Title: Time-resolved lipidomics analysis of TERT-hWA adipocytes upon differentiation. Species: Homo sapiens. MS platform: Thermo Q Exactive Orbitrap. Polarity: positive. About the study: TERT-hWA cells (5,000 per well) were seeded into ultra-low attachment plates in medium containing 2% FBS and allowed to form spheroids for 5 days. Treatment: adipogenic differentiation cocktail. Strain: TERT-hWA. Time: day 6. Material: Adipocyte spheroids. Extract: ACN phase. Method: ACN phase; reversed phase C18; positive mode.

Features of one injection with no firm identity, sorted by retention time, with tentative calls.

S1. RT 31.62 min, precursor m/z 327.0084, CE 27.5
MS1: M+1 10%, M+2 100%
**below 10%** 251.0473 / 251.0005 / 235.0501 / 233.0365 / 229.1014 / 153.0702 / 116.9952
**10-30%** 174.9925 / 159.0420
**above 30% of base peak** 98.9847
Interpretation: Best ion formula, uncertain: C9H19Cl3O4P+.

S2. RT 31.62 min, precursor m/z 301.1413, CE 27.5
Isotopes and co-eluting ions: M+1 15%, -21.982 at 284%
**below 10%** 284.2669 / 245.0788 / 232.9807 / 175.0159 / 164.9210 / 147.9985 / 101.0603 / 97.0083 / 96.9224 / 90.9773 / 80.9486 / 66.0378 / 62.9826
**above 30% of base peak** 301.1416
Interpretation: Neutral losses: C4H8 to 245.0788. Best ion formula, uncertain: C16H22NaO4+.

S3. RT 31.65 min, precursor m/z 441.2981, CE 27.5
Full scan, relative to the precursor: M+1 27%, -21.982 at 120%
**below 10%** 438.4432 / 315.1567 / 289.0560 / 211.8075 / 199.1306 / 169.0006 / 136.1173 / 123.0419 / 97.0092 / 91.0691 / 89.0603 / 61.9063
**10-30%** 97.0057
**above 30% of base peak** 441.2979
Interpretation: Ion formula C26H42NaO4+; adduct and structure open. Another ion of the same compound would help confirm this.

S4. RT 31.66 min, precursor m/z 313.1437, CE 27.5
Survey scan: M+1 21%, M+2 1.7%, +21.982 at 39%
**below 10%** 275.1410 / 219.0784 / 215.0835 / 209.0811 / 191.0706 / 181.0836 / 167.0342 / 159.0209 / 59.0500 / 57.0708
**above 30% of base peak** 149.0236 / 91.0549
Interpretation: [M+H]+ of C19H20O4; probably Benzyl butyl phthalate, CCCCOC(=O)c1ccccc1C(=O)OCc1ccccc1 or a near isomer. Likely class: Benzene and substituted derivatives.
Possible structures for C19H20O4 [M+H]+ (probability): Benzyl butyl phthalate, CCCCOC(=O)c1ccccc1C(=O)OCc1ccccc1 0.83; something else 0.17

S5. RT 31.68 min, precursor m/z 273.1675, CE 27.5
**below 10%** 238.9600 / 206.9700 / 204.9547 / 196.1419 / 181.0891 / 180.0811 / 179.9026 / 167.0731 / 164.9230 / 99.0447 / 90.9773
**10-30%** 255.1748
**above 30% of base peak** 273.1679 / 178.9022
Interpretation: Ion formula C12H26NaO5+; adduct and structure open. Another ion of the same compound would help confirm this. The spectrum may be mixed.

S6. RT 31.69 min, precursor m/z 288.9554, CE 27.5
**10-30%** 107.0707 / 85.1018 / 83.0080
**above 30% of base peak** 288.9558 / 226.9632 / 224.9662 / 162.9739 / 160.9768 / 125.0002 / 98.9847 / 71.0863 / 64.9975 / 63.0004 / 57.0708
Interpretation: Fragments with one fitting formula: 85.1018 C6H13+. No confident formula. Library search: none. The spectrum may be mixed.

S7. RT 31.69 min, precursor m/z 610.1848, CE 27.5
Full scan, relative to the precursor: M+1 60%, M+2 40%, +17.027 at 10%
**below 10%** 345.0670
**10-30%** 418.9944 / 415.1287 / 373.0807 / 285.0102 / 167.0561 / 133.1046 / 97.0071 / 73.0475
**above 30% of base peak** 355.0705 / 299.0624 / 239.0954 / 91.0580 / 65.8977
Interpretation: Reads as siloxane background ion. This scan alone may not settle the call.

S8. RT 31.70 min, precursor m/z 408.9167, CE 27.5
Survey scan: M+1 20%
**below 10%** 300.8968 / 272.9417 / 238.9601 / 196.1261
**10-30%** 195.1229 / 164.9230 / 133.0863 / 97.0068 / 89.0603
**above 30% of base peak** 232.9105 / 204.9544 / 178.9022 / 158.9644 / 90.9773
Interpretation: Reads as inorganic or metal-containing ion.

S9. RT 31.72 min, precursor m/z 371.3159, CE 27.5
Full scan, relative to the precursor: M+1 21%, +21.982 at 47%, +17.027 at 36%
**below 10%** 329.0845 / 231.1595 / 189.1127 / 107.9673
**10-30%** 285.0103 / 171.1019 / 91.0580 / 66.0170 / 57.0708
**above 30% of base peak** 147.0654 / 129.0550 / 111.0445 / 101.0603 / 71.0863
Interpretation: [M+H]+ of C22H42O4; best candidate, uncertain: Di(2-ethylhexyl) adipate, CCCCC(CC)COC(=O)CCCCC(=O)OCC(CC)CCCC. Likely class: Fatty Acyls.
Possible structures for C22H42O4 [M+H]+ (probability): Di(2-ethylhexyl) adipate, CCCCC(CC)COC(=O)CCCCC(=O)OCC(CC)CCCC 0.67; Dioctyl adipate, CCCCCCCCOC(=O)CCCCC(=O)OCCCCCCCC 0.08; something else 0.25

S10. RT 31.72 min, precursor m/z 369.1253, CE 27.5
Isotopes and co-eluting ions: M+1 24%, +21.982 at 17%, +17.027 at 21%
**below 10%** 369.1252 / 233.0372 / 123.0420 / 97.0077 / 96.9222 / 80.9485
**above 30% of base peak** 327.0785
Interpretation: Neutral losses: C3H6 to 327.0785. [M+H]+ of C21H21O4P; best candidate, uncertain: 2-Isopropylphenyl diphenyl phosphate, CC(C)c1ccccc1OP(=O)(Oc1ccccc1)Oc1ccccc1. Likely class: Organic phosphoric acids and derivatives.
Possible structures for C21H21O4P [M+H]+ (probability): 2-Isopropylphenyl diphenyl phosphate, CC(C)c1ccccc1OP(=O)(Oc1ccccc1)Oc1ccccc1 0.57; diphenyl (4-propan-2-ylphenyl) phosphate, CC(C)c1ccc(OP(=O)(Oc2ccccc2)Oc2ccccc2)cc1 0.16; something else 0.27

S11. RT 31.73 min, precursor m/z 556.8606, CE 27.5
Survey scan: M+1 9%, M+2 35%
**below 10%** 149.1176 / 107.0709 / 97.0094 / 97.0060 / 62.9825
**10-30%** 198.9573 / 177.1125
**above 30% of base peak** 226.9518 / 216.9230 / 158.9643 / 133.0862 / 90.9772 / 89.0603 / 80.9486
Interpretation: Reads as inorganic or metal-containing ion.

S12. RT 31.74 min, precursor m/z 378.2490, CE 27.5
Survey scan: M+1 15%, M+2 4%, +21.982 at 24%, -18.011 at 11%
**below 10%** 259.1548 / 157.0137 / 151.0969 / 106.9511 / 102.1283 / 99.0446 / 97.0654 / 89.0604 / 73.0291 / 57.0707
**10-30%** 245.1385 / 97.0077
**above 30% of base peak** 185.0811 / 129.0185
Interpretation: Likely Tributyl citrate, CCCCOC(=O)CC(O)(CC(=O)OCCCC)C(=O)OCCCC (C18H32O7, [M+NH4]+). Likely class: Carboxylic acids and derivatives.
Possible structures for C18H32O7 [M+NH4]+ (probability): Tributyl citrate, CCCCOC(=O)CC(O)(CC(=O)OCCCC)C(=O)OCCCC 0.78; tris(2-methylpropyl) 2-hydroxypropane-1,2,3-tricarboxylate, CC(C)COC(=O)CC(O)(CC(=O)OCC(C)C)C(=O)OCC(C)C 0.05; something else 0.17

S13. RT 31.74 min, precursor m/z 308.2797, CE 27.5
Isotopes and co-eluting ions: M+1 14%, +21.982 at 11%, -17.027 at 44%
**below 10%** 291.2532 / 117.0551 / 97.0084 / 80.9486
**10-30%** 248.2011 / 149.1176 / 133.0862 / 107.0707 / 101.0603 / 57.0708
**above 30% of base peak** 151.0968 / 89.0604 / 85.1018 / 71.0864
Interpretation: [M+NH4]+ of C16H34O4; a weak lead is 2-[2-(2-decoxyethoxy)ethoxy]ethanol, CCCCCCCCCCOCCOCCOCCO or something close to it. Likely class: Organooxygen compounds.
Possible structures for C16H34O4 [M+NH4]+ (probability): 2-[2-(2-decoxyethoxy)ethoxy]ethanol, CCCCCCCCCCOCCOCCOCCO 0.39; 2-[2-(2-decan-2-yloxyethoxy)ethoxy]ethanol, CCCCCCCCC(C)OCCOCCOCCO 0.18; something else 0.43

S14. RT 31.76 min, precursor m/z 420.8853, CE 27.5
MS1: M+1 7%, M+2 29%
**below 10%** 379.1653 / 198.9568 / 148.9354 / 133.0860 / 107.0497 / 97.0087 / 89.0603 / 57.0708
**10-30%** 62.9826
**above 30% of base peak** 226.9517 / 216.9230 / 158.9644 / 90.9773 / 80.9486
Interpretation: Reads as inorganic or metal-containing ion.

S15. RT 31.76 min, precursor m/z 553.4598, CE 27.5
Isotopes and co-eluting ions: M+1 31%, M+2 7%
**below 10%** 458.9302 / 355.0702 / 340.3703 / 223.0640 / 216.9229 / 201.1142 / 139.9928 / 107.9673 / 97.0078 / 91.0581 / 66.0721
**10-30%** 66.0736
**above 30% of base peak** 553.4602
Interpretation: Ion formula C35H62NaO3+; adduct and structure open. Another ion of the same compound would help confirm this.

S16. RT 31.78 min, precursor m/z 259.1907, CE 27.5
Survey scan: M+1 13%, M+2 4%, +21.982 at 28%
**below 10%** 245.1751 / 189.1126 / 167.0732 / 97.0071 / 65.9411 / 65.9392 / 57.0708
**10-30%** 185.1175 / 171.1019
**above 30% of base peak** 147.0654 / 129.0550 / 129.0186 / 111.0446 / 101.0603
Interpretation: C14H27O4+; most likely C14H26O4 as [M+H]+. No structure assigned. Likely class: Fatty Acyls.
Possible structures for C14H26O4 [M+H]+ (probability): Diisobutyl adipate, CC(C)COC(=O)CCCCC(=O)OCC(C)C 0.30; dibutyladipate, CCCCOC(=O)CCCCC(=O)OCCCC 0.21; something else 0.49

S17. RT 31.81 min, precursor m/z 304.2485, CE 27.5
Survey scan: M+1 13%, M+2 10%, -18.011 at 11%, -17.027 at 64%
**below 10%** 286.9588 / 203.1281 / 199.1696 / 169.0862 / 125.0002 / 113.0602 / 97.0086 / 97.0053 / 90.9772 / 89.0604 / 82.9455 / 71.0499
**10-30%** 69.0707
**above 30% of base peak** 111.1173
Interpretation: Assigned ions: 199.1696 C12H23O2+, 111.1173 C8H15+, 69.0707 C5H9+. Likely 2,2,4-Trimethyl-1,3-pentadienol diisobutyrate, CC(C)C(=O)OCC(C)(C)C(OC(=O)C(C)C)C(C)C (C16H30O4, [M+NH4]+). Likely class: Carboxylic acids and derivatives.
Possible structures for C16H30O4 [M+NH4]+ (probability): 2,2,4-Trimethyl-1,3-pentadienol diisobutyrate, CC(C)C(=O)OCC(C)(C)C(OC(=O)C(C)C)C(C)C 0.88; (3-butanoyloxy-2,2,4-trimethylpentyl) butanoate, CCCC(=O)OCC(C)(C)C(OC(=O)CCC)C(C)C 0.04; something else 0.08

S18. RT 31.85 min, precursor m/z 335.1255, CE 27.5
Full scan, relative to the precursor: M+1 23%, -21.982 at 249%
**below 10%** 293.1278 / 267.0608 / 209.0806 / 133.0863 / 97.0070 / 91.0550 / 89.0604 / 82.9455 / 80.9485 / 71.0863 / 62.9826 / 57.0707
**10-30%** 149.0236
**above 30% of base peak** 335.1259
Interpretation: [M+Na]+ of C19H20O4; probably Benzyl butyl phthalate, CCCCOC(=O)c1ccccc1C(=O)OCc1ccccc1 or a near isomer. Likely class: Benzene and substituted derivatives. Another ion of the same compound would help confirm this.

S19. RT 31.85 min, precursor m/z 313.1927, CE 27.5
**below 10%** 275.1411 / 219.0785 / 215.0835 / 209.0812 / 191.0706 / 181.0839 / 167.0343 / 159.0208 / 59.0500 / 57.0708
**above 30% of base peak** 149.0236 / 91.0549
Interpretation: Fragments with one fitting formula: 91.0549 C7H7+. Often a marker: 91.0549 (benzyl or tropylium); isomers are possible. Formula candidates: C17H30O3P+ (score 0.21, explains 61%). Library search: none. The spectrum may be mixed.

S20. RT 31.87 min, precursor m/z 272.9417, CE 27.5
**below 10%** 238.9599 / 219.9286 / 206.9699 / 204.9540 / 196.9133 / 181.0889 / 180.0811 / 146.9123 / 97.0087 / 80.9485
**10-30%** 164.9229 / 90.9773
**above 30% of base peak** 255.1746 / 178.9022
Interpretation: Reads as inorganic or metal-containing ion. The spectrum may be mixed.

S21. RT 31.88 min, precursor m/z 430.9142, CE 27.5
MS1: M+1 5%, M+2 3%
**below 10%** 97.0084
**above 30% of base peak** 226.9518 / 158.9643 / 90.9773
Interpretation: Likely salt cluster ion: C6H6O12Na7+.

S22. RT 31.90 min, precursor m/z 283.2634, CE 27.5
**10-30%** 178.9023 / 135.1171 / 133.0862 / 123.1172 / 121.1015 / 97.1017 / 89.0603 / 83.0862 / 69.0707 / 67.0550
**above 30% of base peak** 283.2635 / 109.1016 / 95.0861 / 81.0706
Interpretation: C18H35O2+; most likely C18H34O2 as [M+H]+. No structure assigned. The spectrum may be mixed.

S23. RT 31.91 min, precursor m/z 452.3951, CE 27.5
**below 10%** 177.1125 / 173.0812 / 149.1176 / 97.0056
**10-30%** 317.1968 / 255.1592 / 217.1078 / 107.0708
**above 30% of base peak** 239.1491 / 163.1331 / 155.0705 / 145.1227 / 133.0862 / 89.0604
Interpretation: Fragments: 239.1491 C10H23O6+, 163.1331 C8H19O3+. C24H54NO6+; most likely C24H50O6 as [M+NH4]+. No structure assigned. The spectrum may be mixed.
Possible structures for C24H50O6 [M+NH4]+ (probability): CCCCCCCCCCCCCCOCCOCCOCCOCCOCCO 0.15; CCCCCCCCCCOCCOCCOCCOCCOCCOCCCC 0.09; something else 0.76

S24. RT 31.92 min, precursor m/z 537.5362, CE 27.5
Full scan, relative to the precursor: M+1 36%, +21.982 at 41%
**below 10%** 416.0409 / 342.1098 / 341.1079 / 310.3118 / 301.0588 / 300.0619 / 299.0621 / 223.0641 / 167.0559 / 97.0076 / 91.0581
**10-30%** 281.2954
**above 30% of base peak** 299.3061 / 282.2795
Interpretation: Peaks explained: 299.3061 C18H39N2O+, 282.2795 C18H36NO+, 281.2954 C18H37N2+. [M+H]+ of C34H68N2O2; probably N-[2-(hexadecanoylamino)ethyl]hexadecanamide, CCCCCCCCCCCCCCCC(=O)NCCNC(=O)CCCCCCCCCCCCCCC or a near isomer. Likely class: Fatty Acyls.
Possible structures for C34H68N2O2 [M+H]+ (probability): N-[2-(hexadecanoylamino)ethyl]hexadecanamide, CCCCCCCCCCCCCCCC(=O)NCCNC(=O)CCCCCCCCCCCCCCC 0.72; 2-hexyl-N-[2-(2-hexyldecanoylamino)ethyl]decanamide, CCCCCCCCC(CCCCCC)C(=O)NCCNC(=O)C(CCCCCC)CCCCCCCC 0.04; something else 0.24

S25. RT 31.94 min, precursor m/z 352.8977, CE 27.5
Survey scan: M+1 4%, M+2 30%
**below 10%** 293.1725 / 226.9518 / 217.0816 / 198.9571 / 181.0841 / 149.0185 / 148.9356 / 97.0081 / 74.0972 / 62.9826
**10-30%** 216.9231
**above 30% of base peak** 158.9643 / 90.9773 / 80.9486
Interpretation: Reads as inorganic or metal-containing ion.

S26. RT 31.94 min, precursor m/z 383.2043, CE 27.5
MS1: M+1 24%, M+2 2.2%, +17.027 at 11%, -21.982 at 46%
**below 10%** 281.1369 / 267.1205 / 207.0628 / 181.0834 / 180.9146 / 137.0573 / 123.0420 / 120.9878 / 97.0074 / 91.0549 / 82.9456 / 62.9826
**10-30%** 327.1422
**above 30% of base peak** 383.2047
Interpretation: Neutral losses: C4H8 to 327.1422. Main product ions: 327.1422 C14H24NaO7+, 281.1369 C13H22NaO5+, 267.1205 C12H20NaO5+, 207.0628 C9H12NaO4+, 123.0420 C5H8NaO2+, 91.0549 C7H7+. Likely Tributyl citrate, CCCCOC(=O)CC(O)(CC(=O)OCCCC)C(=O)OCCCC (C18H32O7, [M+Na]+). Likely class: Carboxylic acids and derivatives.
Possible structures for C18H32O7 [M+Na]+ (probability): Tributyl citrate, CCCCOC(=O)CC(O)(CC(=O)OCCCC)C(=O)OCCCC 0.83; tris(2-methylpropyl) 2-hydroxypropane-1,2,3-tricarboxylate, CC(C)COC(=O)CC(O)(CC(=O)OCC(C)C)C(=O)OCC(C)C 0.05; something else 0.12

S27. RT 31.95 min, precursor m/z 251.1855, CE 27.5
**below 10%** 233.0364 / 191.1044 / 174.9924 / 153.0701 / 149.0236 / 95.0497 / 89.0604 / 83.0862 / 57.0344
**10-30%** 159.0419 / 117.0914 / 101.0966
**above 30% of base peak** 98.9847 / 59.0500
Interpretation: Fragment formulas: 117.0914 C6H13O2+, 101.0966 C6H13O+, 89.0604 C4H9O2+, 59.0500 C3H7O+. C12H27O5+; most likely C12H26O5 as [M+H]+. No structure assigned. The spectrum may be mixed.

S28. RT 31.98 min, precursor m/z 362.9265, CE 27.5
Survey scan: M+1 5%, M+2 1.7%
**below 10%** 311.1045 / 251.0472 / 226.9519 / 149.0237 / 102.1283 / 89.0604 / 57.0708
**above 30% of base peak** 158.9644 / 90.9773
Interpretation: Likely salt cluster ion: C5H5O10Na6+.

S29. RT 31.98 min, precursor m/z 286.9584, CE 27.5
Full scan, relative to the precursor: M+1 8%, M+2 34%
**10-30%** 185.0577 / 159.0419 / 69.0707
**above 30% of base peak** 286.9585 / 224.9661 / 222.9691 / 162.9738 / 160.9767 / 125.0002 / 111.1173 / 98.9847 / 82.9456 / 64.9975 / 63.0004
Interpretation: Tris(2-chloroethyl) phosphate, O=P(OCCCl)(OCCCl)OCCCl; C6H12Cl3O4P, [M+H]+. No standard was run. The selected precursor is its M+2 isotope peak.
